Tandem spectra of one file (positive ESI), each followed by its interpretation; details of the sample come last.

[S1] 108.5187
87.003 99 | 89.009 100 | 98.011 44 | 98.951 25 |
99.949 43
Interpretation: Reads as inorganic or metal-containing ion. This scan alone may not settle the call. (p = 0.78). tR 7.3 min.

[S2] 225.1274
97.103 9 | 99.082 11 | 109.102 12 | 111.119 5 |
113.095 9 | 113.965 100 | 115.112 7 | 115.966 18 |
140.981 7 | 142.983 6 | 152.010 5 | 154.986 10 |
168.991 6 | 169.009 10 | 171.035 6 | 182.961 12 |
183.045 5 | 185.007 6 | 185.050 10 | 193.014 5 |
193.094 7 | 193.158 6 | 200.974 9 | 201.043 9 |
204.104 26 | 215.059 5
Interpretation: Fragments with one fitting formula: 111.119 C8H15+, 109.102 C8H13+, 97.103 C7H13+. tR 7.5 min.

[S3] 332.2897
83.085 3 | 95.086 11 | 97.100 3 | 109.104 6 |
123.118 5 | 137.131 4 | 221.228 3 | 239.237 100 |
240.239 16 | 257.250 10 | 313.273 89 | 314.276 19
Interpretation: Fragments with one fitting formula: 123.118 C9H15+, 95.086 C7H11+. tR 7.2 min.

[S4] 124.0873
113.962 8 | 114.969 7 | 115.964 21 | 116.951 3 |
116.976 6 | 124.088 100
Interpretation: Tentative composition C6H10N3+. This scan alone may not settle the call. tR 7.8 min.

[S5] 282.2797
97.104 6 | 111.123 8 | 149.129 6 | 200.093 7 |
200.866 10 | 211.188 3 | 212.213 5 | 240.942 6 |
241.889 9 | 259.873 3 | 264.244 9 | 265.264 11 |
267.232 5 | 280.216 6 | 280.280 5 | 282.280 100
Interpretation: Tentative composition C18H36NO+. This scan alone may not settle the call. tR 7.3 min.

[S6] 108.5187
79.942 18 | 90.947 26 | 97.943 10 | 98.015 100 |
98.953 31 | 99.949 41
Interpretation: Reads as inorganic or metal-containing ion. (p = 0.80). tR 7.3 min.

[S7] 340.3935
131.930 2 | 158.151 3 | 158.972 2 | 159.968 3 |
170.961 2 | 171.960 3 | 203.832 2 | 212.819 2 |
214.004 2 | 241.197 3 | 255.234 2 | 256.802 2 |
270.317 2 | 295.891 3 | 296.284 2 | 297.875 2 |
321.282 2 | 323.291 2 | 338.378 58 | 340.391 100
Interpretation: Tentative composition C23H50N+. tR 7.3 min.

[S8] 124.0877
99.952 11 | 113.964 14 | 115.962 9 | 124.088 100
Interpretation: Tentative composition C6H10N3+. tR 7.6 min.

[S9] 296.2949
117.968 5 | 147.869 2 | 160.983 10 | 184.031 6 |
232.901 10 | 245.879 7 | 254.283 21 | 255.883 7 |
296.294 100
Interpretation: Tentative composition C19H38NO+. tR 7.8 min.

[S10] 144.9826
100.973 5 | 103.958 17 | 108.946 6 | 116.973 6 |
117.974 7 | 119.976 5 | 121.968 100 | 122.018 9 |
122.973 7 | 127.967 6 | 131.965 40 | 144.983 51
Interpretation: Reads as inorganic or metal-containing ion. (p = 0.80). tR 7.6 min.

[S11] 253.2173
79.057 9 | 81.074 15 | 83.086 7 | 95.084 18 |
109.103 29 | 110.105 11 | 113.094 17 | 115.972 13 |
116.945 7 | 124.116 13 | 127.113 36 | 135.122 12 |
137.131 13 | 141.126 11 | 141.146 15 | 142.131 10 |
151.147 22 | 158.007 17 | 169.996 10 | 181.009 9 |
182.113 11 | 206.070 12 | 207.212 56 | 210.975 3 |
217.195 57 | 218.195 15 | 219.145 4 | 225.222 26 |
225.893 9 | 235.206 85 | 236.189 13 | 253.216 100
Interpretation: Tentative composition C16H29O2+. (p = 0.77). tR 7.6 min.
Peak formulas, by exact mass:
  83.086 C6H11+ (C10H18O2 lost)
  95.084 C7H11+ (C9H18O2 lost)
  127.113 C8H15O+ (C8H14O lost)
  137.131 C10H17+ (C6H12O2 lost)
  141.126 C9H17O+ (C7H12O lost)
  151.147 C11H19+ (C5H10O2 lost)
  207.212 C15H27+ (CH2O2 lost)
  217.195 C16H25+ (2 H2O lost)
  225.222 C15H29O+ (CO lost)
  235.206 C16H27O+ (H2O lost)
  253.216 C16H29O2+ (precursor)

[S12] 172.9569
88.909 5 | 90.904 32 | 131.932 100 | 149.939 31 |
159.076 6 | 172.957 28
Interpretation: Reads as inorganic or metal-containing ion. (p = 0.80). tR 7.3 min.

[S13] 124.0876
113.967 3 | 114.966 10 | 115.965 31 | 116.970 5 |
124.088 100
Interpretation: Tentative composition C6H10N3+. This scan alone may not settle the call. tR 7.6 min.

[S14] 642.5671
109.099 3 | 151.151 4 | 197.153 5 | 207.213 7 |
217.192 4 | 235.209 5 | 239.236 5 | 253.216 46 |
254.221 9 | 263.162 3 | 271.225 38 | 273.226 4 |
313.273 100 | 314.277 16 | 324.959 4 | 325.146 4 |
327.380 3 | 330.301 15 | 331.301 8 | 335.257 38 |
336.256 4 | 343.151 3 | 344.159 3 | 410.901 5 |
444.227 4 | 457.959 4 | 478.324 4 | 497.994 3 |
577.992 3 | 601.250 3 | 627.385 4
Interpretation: Tentative composition C38H76NO6+. (p = 0.84). tR 7.6 min.
Peak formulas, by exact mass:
  197.153 C12H21O2+
  207.213 C15H27+
  239.236 C16H31O+
  253.216 C16H29O2+
  271.225 C16H31O3+
  313.273 C19H37O3+
  330.301 C19H40NO3+
  331.301 C23H39O+
  335.257 C21H35O3+
  336.256 C20H34NO3+

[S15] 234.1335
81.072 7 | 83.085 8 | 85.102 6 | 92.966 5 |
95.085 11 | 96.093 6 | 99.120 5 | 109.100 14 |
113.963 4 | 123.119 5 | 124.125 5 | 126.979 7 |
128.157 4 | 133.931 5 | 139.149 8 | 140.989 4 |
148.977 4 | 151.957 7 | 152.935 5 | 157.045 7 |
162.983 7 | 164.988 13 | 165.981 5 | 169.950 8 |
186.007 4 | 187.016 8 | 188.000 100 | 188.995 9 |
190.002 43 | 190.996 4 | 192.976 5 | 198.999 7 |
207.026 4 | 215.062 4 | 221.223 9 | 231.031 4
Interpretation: Fragments with one fitting formula: 85.102 C6H13+, 83.085 C6H11+. tR 7.3 min.

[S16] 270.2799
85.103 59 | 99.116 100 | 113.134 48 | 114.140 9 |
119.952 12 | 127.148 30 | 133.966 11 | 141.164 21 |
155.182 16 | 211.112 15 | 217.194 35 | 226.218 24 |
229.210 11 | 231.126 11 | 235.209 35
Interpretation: Tentative composition C17H36NO+. (p = 0.64). tR 7.7 min.
Peak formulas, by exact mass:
  99.116 C7H15+ (C10H21NO lost)
  113.134 C8H17+ (C9H19NO lost)
  127.148 C9H19+ (C8H17NO lost)
  141.164 C10H21+ (C7H15NO lost)
  226.218 C14H28NO+ (C3H8 lost)

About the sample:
MS platform: maXis
Preparation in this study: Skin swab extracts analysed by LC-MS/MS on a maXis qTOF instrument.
Run type: standard
Material: Aveeno body product (lotion)
Study: skin swabs
Repository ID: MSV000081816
